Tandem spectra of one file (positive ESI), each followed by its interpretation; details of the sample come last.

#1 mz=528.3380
171.138;100.0 [C10H19O2+] 528.338;36.0 [C24H50NO11+ (precursor)] 172.140;8.6 511.307;8.2 103.039;5.2 [C4H7O3+] 133.085;4.9 87.044;2.8 493.292;2.5
-> Tentatively CCCCCCCC(=O)OCCOCCOCCOCCOCCOCCOCCOCC(=O)O (C24H46O11, [M+NH4]+). Estimated probability 0.62. Elutes at 298 s.
Possible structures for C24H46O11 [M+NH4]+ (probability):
0.62 CCCCCCCC(=O)OCCOCCOCCOCCOCCOCCOCCOCC(=O)O
0.06 CCCCC(CC)C(=O)OCCOCCOCCOCCOCCOCCOCCOCC(=O)O
0.32 not listed

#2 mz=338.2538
171.138;100.0 [C10H19O2+ (*CCOC(=O)CCCCCCC)] 321.225;11.7 [C16H33O6+] 172.140;10.6
-> [M+NH4]+ of C16H32O6, probably 2-[2-[2-(2-hydroxyethoxy)ethoxy]ethoxy]ethyl octanoate, CCCCCCCC(=O)OCCOCCOCCOCCO. Estimated probability 0.70. Elutes at 289 s.
Possible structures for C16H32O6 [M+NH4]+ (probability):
0.70 2-[2-[2-(2-hydroxyethoxy)ethoxy]ethoxy]ethyl octanoate, CCCCCCCC(=O)OCCOCCOCCOCCO
0.04 CCCCC(CC)C(=O)OCCOCCOCCOCCO
0.26 not listed

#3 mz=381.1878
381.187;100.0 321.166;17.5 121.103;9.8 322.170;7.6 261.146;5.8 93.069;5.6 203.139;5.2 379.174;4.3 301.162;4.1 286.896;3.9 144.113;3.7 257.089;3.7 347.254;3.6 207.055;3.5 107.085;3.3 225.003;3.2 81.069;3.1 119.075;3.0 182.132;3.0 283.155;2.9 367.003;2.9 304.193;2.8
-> Best ion formula, uncertain: C18H30NaO7+. Elutes at 284 s.

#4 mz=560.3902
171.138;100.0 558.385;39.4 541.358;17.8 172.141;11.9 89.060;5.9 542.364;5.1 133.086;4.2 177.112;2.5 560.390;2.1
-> By mass alone: 171.138 C10H19O2+, 89.060 C4H9O2+. No confident formula. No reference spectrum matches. Elutes at 297 s.

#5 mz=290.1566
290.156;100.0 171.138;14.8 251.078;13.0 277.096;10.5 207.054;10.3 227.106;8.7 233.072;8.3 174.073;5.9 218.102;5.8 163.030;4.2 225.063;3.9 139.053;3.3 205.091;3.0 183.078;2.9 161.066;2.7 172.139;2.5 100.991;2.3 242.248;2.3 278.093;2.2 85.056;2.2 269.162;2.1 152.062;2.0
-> No confident formula. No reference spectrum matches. Elutes at 297 s.

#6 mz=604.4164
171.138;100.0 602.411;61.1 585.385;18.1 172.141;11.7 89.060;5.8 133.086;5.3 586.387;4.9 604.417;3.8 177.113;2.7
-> By mass alone: 171.138 C10H19O2+, 89.060 C4H9O2+. No confident formula. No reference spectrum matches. Elutes at 298 s.

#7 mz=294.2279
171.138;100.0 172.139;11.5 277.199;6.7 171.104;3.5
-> The ion is C14H32NO5+. Some main peaks are unassigned, so the spectrum may be mixed. Elutes at 286 s.

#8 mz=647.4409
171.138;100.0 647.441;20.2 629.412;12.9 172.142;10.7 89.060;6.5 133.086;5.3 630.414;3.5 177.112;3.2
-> By mass alone: 171.138 C10H19O2+, 89.060 C4H9O2+. Candidate ion formulas, none certain: C40H59N2O5+ 0.26. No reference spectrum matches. Elutes at 300 s.

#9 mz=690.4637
690.464;100.0 [C32H68NO14+ (precursor)] 171.138;87.8 [C10H19O2+ (*CCOC(=O)CCCCCCC)] 673.438;15.1 [C32H65O14+] 172.141;8.6 133.086;7.5 89.060;5.9 [C4H9O2+ (*CCOCCO)] 674.442;5.2 177.112;3.3
-> [M+NH4]+ of C32H64O14, probably CCCCCCCC(=O)OCCOCCOCCOCCOCCOCCOCCOCCOCCOCCOCCOCCO. Likely class: Fatty Acyls. Estimated probability 0.78. Elutes at 300 s.
Possible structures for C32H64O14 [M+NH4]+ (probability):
0.78 CCCCCCCC(=O)OCCOCCOCCOCCOCCOCCOCCOCCOCCOCCOCCOCCO
0.22 not listed

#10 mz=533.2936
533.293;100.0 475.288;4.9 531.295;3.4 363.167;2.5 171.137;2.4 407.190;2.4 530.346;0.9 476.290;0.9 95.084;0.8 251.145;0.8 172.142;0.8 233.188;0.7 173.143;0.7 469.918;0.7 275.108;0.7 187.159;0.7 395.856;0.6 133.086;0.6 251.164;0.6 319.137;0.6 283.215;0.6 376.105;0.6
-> Best ion formula, uncertain: C24H46NaO11+. Elutes at 297 s.

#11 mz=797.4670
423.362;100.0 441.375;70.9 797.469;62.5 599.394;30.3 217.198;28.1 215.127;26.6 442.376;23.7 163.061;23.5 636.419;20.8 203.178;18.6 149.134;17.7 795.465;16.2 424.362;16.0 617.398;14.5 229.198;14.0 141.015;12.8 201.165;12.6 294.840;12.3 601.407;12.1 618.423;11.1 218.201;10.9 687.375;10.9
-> The ion is C42H69O14+. A better scan would help confirm this. Elutes at 287 s.

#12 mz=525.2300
525.231;100.0 [C24H38NaO11+ (precursor)] 465.214;16.5 [C24H33O9+] 203.144;8.9 [C14H19O+] 241.183;7.2 405.189;6.9 119.083;6.5 225.127;5.8 [C16H17O+] 345.167;5.6 [C18H26NaO5+] 145.101;5.3 [C11H13+] 523.322;4.7 185.132;4.3 [C14H17+] 133.099;4.0 406.187;3.9 347.204;3.7 143.078;3.2 286.155;2.8 [C18H22O3+•] 469.165;2.8 [C20H30NaO11+] 130.074;2.6 338.708;2.5 89.058;2.4 204.167;2.4 222.897;2.4
-> Best ion formula, uncertain: C24H38NaO11+. Estimated probability 0.81. Elutes at 287 s.

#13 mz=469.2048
469.205;100.0 [C21H34NaO10+ (precursor)] 147.117;26.5 [C11H15+] 409.184;22.7 467.225;12.0 407.206;5.9 [C20H32NaO7+] 119.084;5.5 349.165;4.5 [C19H25O6+] 347.184;4.3 289.143;3.7 410.194;3.6 [C21H30O8+•] 91.054;3.1 [C7H7+] 188.154;3.0 79.055;2.8 117.071;2.8 148.120;2.6 166.095;2.5 177.176;2.5 403.145;2.4 171.019;2.3 187.107;2.3 350.168;2.3 465.193;2.3
-> Best ion formula, uncertain: C21H34NaO10+. Estimated probability 0.65. Elutes at 290 s.

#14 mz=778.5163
171.138;100.0 [C10H19O2+ (*CCOC(=O)CCCCCCC)] 778.516;74.5 [C36H76NO16+ (precursor)] 172.141;9.8 133.085;8.9 761.491;7.1 [C36H73O16+] 89.060;6.8 [C4H9O2+ (*CCOCCO)] 762.500;3.2 177.112;3.1 215.166;2.3
-> [M+NH4]+ of C36H72O16, probably CCCCCCCC(=O)OCCOCCOCCOCCOCCOCCOCCOCCOCCOCCOCCOCCOCCOCCO. Estimated probability 0.72. Elutes at 301 s.
Possible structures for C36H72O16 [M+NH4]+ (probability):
0.72 CCCCCCCC(=O)OCCOCCOCCOCCOCCOCCOCCOCCOCCOCCOCCOCCOCCOCCO
0.04 CCCCC(CC)C(=O)OCCOCCOCCOCCOCCOCCOCCOCCOCCOCCOCCOCCOCCOCCO
0.24 not listed

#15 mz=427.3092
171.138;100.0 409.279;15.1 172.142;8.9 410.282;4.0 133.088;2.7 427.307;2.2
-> By mass alone: 171.138 C10H19O2+. Candidate ion formulas, none certain: C25H39N4O2+ 0.14. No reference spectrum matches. Elutes at 294 s.

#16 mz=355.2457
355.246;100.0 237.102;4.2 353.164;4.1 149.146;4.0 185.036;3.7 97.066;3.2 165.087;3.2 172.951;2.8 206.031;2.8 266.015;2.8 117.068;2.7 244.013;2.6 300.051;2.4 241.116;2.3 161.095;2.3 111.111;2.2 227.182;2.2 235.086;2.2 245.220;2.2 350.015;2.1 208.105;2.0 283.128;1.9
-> Best ion formula, uncertain: C18H36NaO5+. This ion alone may not settle the call. Elutes at 284 s.

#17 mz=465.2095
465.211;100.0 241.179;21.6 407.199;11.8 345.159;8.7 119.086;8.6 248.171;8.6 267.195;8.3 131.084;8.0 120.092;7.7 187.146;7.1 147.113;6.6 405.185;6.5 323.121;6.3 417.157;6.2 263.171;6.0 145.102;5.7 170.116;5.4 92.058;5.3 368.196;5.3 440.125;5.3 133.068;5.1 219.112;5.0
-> Best ion formula, uncertain: C22H34NaO9+. A better scan would help confirm this. Elutes at 286 s.

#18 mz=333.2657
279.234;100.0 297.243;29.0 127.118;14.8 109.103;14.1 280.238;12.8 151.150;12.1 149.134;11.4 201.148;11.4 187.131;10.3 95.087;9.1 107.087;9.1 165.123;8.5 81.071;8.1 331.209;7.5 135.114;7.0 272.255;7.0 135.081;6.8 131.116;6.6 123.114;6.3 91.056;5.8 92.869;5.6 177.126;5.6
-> The ion is C18H37O5+. A better scan would help confirm this. Elutes at 284 s.

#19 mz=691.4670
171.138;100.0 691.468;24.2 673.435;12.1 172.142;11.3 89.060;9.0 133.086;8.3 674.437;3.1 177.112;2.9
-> Tentatively CCCCCCCC(=O)OCCOCCOCCOCCOCCOCCOCCOCCOCCOCCOCCOCCO (C32H64O14, [M+NH4]+). What was isolated is the M+1 isotope of that ion. Estimated probability 0.70. Elutes at 301 s.

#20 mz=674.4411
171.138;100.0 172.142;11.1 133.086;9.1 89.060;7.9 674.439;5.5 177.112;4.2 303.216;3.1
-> By mass alone: 89.060 C4H9O2+. Candidate ion formulas, none certain: C42H60NO6+ 0.12. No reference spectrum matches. Elutes at 299 s.

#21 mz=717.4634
171.138;100.0 [C10H19O2+ (*CCOC(=O)CCCCCCC)] 717.464;19.0 [C34H69O15+ (precursor)] 172.142;12.6 133.086;9.9 89.060;9.2 [C4H9O2+ (*CCOCCO)] 177.114;6.6 303.214;3.9 221.143;3.2
-> [M+H]+ of C34H68O15, probably CCCCCCCC(=O)OCCOCCOCCOCCOCCOCCOCCOCCOCCOCCOCCOCCOCCO. Estimated probability 0.75. Elutes at 301 s.
Possible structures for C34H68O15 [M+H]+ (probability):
0.75 CCCCCCCC(=O)OCCOCCOCCOCCOCCOCCOCCOCCOCCOCCOCCOCCOCCO
0.25 not listed

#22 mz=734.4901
171.138;100.0 [C10H19O2+ (*CCOC(=O)CCCCCCC)] 734.490;71.9 [C34H72NO15+ (precursor)] 172.142;11.2 89.060;10.0 [C4H9O2+ (*CCOCCO)] 717.465;9.7 [C34H69O15+] 133.086;8.9 177.112;3.2 718.464;2.8
-> [M+NH4]+ of C34H68O15, probably CCCCCCCC(=O)OCCOCCOCCOCCOCCOCCOCCOCCOCCOCCOCCOCCOCCO. Estimated probability 0.74. Elutes at 300 s.
Possible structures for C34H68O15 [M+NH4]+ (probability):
0.74 CCCCCCCC(=O)OCCOCCOCCOCCOCCOCCOCCOCCOCCOCCOCCOCCOCCO
0.04 CCCCC(CC)C(=O)OCCOCCOCCOCCOCCOCCOCCOCCOCCOCCOCCOCCOCCO
0.22 not listed

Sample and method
Sample origin: Homo sapiens
Instrument: maXis impact HD
Sample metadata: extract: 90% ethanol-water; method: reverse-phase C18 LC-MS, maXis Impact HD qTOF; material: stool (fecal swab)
Dataset: American Gut Phase 1 - Metabolomics
